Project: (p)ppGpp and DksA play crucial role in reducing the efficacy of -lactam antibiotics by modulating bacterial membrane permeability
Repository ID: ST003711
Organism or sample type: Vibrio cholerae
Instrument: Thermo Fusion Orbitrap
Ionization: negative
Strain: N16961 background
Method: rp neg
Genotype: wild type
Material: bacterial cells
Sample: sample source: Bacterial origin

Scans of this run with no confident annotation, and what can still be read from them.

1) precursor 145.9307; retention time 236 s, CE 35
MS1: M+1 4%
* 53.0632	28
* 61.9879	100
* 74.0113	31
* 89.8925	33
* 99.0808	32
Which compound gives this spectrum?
Reads as inorganic or metal-containing ion. A better scan would help confirm this.

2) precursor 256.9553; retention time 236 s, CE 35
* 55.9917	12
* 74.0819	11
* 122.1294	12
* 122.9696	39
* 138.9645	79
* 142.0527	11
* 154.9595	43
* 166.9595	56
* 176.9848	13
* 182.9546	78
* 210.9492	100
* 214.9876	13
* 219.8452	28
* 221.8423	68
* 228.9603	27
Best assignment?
Reads as inorganic or metal-containing ion.

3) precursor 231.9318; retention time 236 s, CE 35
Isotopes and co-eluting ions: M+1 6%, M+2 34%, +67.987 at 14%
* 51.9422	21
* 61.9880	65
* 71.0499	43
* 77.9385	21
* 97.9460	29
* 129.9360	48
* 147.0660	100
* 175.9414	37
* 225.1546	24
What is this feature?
Reads as inorganic or metal-containing ion. A better scan would help confirm this.

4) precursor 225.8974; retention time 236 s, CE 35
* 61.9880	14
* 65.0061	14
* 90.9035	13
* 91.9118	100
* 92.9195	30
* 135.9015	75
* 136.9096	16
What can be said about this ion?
Reads as inorganic or metal-containing ion.

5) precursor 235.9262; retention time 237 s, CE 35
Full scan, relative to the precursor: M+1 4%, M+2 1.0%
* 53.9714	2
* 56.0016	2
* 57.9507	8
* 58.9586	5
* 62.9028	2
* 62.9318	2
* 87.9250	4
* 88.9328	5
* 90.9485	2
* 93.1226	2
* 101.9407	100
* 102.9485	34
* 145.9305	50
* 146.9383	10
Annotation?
Reads as inorganic or metal-containing ion.

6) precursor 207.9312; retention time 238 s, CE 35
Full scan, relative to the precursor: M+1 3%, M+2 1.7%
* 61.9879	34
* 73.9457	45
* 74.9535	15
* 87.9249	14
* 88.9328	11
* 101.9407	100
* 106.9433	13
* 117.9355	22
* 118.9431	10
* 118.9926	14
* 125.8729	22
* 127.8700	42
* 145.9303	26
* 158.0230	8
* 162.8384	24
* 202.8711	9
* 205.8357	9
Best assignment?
Reads as inorganic or metal-containing ion.

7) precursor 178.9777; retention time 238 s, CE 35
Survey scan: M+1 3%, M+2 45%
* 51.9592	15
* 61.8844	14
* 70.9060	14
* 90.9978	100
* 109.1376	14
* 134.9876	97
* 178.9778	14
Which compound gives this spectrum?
Reads as inorganic or metal-containing ion.

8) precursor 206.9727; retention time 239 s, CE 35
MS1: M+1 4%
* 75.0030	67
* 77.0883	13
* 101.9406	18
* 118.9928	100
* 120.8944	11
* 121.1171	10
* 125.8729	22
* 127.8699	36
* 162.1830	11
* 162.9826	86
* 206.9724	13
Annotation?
Reads as inorganic or metal-containing ion.
